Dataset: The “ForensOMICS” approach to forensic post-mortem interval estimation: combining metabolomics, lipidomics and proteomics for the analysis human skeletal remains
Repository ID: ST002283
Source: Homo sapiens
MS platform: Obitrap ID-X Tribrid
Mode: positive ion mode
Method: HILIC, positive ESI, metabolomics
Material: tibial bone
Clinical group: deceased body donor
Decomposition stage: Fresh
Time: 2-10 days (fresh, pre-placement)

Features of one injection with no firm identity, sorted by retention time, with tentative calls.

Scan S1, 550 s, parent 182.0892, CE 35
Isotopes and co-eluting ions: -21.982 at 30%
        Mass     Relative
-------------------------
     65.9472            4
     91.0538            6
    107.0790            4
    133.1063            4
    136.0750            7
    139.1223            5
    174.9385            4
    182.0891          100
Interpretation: The ion is C6H13N3NaO2+. Another ion of the same compound would help confirm this.

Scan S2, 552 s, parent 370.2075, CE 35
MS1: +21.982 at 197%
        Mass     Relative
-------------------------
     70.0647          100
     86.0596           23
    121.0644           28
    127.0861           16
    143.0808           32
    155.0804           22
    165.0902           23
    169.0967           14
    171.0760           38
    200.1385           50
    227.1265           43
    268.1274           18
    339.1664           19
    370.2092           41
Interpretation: Formula: undetermined. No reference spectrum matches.

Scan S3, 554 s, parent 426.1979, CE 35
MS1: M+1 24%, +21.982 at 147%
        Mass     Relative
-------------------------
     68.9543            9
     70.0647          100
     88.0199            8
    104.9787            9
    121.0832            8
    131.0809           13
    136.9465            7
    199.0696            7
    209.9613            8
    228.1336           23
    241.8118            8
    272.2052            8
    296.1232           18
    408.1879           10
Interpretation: Precursor loses H2O to 408.1879. Formula: undetermined. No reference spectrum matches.

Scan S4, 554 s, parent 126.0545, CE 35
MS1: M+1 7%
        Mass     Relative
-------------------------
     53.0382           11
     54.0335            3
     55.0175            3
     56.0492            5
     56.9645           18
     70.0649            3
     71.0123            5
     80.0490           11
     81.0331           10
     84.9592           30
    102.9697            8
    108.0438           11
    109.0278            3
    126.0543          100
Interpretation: The ion is C6H8NO2+. May be an in-source fragment.
Fragment ions: m/z 126.0543 precursor; m/z 109.0278 C6H5O2+ (NH3 lost); m/z 108.0438 C6H6NO+ (H2O lost); m/z 81.0331 C5H5O+ (CH3NO lost); m/z 80.0490 C5H6N+ (CH2O2 lost); m/z 71.0123 C3H3O2+ (C3H5N lost); m/z 70.0649 C4H8N+ (C2O2 lost); m/z 56.0492 C3H6N+ (C3H2O2 lost); m/z 55.0175 C3H3O+ (C3H5NO lost); m/z 54.0335 C3H4N+ (C3H4O2 lost); m/z 53.0382 C4H5+ (C2H3NO2 lost)

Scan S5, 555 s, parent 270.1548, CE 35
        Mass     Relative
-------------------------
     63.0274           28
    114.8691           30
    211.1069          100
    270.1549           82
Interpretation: Ion C11H20N5O3+, likely [M+H]+ of C11H19N5O3; structure open. Likely class: Carboxylic acids and derivatives. This scan alone may not settle the call.
Candidates for C11H19N5O3 [M+H]+, with the chance of each: N=C(N)NCCCC1NC(=O)C2CC(O)CN2C1=O (in silico): 18%; not listed: 82%
Fragment ions: m/z 270.1549 precursor; m/z 211.1069 C10H15N2O3+ (CH5N3 lost)

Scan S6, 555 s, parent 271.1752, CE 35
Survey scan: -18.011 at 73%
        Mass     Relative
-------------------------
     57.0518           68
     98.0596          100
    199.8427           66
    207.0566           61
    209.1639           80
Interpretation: Best ion formula, uncertain: C12H23N4O3+. This scan alone may not settle the call. Much of the strong signal is not assigned to this ion.

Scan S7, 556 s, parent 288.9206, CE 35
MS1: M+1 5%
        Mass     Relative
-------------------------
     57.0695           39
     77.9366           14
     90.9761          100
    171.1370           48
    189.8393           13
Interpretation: Formula: undetermined. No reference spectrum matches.

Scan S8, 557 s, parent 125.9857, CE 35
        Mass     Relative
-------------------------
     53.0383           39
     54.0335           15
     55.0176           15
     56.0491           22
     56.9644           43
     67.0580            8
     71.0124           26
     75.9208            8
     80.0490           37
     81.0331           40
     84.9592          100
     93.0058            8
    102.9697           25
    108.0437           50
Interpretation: Formula: undetermined. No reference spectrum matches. The spectrum may be mixed.

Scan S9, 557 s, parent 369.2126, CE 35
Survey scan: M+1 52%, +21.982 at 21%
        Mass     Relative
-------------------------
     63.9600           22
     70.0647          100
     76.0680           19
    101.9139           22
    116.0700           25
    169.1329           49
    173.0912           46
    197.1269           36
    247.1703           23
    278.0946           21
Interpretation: Formula: undetermined. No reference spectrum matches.

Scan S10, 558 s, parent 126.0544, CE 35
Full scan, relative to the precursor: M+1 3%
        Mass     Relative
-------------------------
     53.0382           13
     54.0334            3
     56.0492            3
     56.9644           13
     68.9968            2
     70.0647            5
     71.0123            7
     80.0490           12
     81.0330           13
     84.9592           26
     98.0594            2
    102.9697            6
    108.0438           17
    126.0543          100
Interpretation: The ion is C6H8NO2+. May be an in-source fragment.
Fragment ions: m/z 126.0543 precursor; m/z 108.0438 C6H6NO+ (H2O lost); m/z 98.0594 C5H8NO+ (CO lost); m/z 81.0330 C5H5O+ (CH3NO lost); m/z 80.0490 C5H6N+ (CH2O2 lost); m/z 71.0123 C3H3O2+ (C3H5N lost); m/z 70.0647 C4H8N+ (C2O2 lost); m/z 68.9968 C3HO2+ (C3H7N lost); m/z 56.0492 C3H6N+ (C3H2O2 lost); m/z 54.0334 C3H4N+ (C3H4O2 lost); m/z 53.0382 C4H5+ (C2H3NO2 lost)

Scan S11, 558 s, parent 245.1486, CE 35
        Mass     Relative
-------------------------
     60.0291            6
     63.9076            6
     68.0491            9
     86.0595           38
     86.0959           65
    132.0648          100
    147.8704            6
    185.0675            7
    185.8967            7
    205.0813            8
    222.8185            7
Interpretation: [M+H]+ of C11H20N2O4; a weak lead is CC(C)CC(N)C(=O)N1CC(O)CC1C(=O)O or something close to it.
Candidates for C11H20N2O4 [M+H]+, with the chance of each: CC(C)CC(N)C(=O)N1CC(O)CC1C(=O)O: 69%; isoleucyl-hydroxyproline, CCC(C)C(N)C(=O)N1CC(O)CC1C(=O)O: 13%; not listed: 18%
Fragment ions: m/z 132.0648 C5H10NO3+; m/z 86.0959 C5H12N+; m/z 86.0595 C4H8NO+; m/z 68.0491 C4H6N+

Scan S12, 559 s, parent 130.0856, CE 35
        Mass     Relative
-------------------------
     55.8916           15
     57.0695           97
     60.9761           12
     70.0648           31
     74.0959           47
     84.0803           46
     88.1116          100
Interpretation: Ion C6H12NO2+, likely [M+H]+ of C6H11NO2; structure open. The spectrum may be mixed.
Candidates for C6H11NO2 [M+H]+, with the chance of each: 2-iminohexanoic acid, CCCCC(=N)C(=O)O: 4%; 2-imino-3-methylpentanoic acid, CCC(C)C(=N)C(=O)O: 4%; Pipecolic acid, O=C(O)C1CCCCN1: 3%; not listed: 89%
Fragment ions: m/z 84.0803 C5H10N+ (CH2O2 lost); m/z 74.0959 C4H12N+ (C2O2 lost); m/z 70.0648 C4H8N+ (C2H4O2 lost); m/z 57.0695 C4H9+ (C2H3NO2 lost)

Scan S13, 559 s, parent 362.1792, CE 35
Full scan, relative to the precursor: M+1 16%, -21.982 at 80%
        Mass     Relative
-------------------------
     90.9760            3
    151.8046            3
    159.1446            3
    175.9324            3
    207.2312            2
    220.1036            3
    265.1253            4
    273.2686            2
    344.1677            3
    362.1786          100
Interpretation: Best ion formula, uncertain: C15H25N5NaO4+. This scan alone may not settle the call.

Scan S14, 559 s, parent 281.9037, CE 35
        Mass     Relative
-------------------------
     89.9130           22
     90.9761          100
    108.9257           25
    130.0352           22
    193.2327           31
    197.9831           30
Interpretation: Reads as inorganic or metal-containing ion.

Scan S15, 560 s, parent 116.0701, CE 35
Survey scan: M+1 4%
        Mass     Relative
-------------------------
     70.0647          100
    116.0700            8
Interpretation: Likely Proline, O=C(O)C1CCCN1 (C5H9NO2, [M+H]+). This scan alone may not settle the call.
Candidates for C5H9NO2 [M+H]+, with the chance of each: Proline, O=C(O)C1CCCN1: 76%; not listed: 24%
Fragment ions: m/z 116.0700 precursor; m/z 70.0647 C4H8N+ pyrrolinium (proline/pyrrolidine immonium)

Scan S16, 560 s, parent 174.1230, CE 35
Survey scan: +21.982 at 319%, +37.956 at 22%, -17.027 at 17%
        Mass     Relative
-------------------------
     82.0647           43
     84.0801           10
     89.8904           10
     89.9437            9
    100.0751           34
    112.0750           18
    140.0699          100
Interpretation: The ion is C7H16N3O2+. Much of the strong signal is not assigned to this ion.

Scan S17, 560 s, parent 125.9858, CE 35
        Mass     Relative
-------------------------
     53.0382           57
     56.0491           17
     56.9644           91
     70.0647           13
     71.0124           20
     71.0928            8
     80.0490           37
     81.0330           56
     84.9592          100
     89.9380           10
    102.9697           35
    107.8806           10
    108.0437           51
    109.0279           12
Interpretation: Formula: undetermined. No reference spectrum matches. The spectrum may be mixed.

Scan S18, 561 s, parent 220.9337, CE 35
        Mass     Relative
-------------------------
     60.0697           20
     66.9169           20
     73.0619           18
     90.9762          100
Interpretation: Reads as inorganic or metal-containing ion.

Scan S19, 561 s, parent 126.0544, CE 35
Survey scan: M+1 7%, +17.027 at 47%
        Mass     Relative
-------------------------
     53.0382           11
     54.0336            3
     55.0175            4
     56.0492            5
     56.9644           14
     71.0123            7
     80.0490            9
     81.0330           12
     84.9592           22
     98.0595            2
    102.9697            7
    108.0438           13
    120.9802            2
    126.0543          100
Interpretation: The ion is C6H8NO2+. May be an in-source fragment.
Fragment ions: m/z 126.0543 precursor; m/z 108.0438 C6H6NO+ (H2O lost); m/z 98.0595 C5H8NO+ (CO lost); m/z 81.0330 C5H5O+ (CH3NO lost); m/z 80.0490 C5H6N+ (CH2O2 lost); m/z 71.0123 C3H3O2+ (C3H5N lost); m/z 56.0492 C3H6N+ (C3H2O2 lost); m/z 55.0175 C3H3O+ (C3H5NO lost); m/z 54.0336 C3H4N+ (C3H4O2 lost); m/z 53.0382 C4H5+ (C2H3NO2 lost)

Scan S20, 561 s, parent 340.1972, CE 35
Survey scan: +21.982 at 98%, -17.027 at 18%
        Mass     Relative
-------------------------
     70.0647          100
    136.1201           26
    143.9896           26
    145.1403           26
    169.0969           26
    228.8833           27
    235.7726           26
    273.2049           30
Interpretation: The ion is C15H26N5O4+. This scan alone may not settle the call.

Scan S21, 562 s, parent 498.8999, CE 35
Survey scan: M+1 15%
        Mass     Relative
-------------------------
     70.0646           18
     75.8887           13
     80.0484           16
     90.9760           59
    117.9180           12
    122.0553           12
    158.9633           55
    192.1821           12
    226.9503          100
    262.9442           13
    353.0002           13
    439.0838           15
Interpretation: Likely salt cluster ion: C7H3O10F6Na6+.

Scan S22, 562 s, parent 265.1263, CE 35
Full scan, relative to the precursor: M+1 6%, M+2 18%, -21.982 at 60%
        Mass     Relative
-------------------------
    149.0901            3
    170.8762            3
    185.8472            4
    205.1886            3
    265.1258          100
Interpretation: The ion is C10H18N4NaO3+. Another ion of the same compound would help confirm this.

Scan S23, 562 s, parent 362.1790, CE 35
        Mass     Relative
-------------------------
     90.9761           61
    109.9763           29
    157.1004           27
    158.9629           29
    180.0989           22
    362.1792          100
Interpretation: Best ion formula, uncertain: C15H25N5NaO4+. This scan alone may not settle the call.

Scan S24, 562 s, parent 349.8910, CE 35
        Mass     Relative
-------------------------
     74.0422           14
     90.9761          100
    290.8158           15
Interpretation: Reads as inorganic or metal-containing ion. This scan alone may not settle the call.

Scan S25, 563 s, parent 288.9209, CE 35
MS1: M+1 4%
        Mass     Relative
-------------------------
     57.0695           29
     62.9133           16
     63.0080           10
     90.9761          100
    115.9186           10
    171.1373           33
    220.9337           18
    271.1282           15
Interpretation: Formula: undetermined. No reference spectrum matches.

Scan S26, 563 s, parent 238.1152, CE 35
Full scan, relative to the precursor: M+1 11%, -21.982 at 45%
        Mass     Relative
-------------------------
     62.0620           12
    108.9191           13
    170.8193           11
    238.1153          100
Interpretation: The ion is C9H17N3NaO3+. Another ion of the same compound would help confirm this.

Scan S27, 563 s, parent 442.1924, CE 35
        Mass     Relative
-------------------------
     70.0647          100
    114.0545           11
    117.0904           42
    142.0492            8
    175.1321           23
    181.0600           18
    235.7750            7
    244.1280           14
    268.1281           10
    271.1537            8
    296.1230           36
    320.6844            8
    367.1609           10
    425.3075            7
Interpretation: Reads as metal adduct ion. The spectrum may be mixed.

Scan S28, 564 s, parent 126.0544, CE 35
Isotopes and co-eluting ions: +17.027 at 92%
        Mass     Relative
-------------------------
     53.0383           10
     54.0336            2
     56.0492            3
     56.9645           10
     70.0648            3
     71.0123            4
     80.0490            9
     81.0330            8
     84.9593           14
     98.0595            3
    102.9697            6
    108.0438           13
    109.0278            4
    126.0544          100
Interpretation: Ion C6H8NO2+, likely [M+H]+ of C6H7NO2; structure open.
Candidates for C6H7NO2 [M+H]+, with the chance of each: 7-methyl-4H-1,4-oxazepin-5-one, CC1=CC(=O)NC=CO1: 9%; 2-methyl-4H-1,4-oxazepin-5-one, CC1=CNC(=O)C=CO1: 6%; Cc1occc(=O)c1N (in silico): 4%; 2-methyl-1,4-oxazepin-6-ol, CC1=CN=CC(O)=CO1: 3%; Cc1c(N)occc1=O (in silico): 3%; not listed: 75%
Fragment ions: m/z 126.0544 precursor; m/z 109.0278 C6H5O2+ (NH3 lost); m/z 108.0438 C6H6NO+ (H2O lost); m/z 98.0595 C5H8NO+ (CO lost); m/z 81.0330 C5H5O+ (CH3NO lost); m/z 80.0490 C5H6N+ (CH2O2 lost); m/z 71.0123 C3H3O2+ (C3H5N lost); m/z 70.0648 C4H8N+ (C2O2 lost); m/z 56.0492 C3H6N+ (C3H2O2 lost); m/z 54.0336 C3H4N+ (C3H4O2 lost); m/z 53.0383 C4H5+ (C2H3NO2 lost)

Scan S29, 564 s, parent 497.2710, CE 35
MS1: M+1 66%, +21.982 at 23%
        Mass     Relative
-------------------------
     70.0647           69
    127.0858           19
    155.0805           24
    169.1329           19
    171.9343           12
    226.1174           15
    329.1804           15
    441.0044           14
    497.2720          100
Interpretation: Formula: undetermined. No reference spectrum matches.
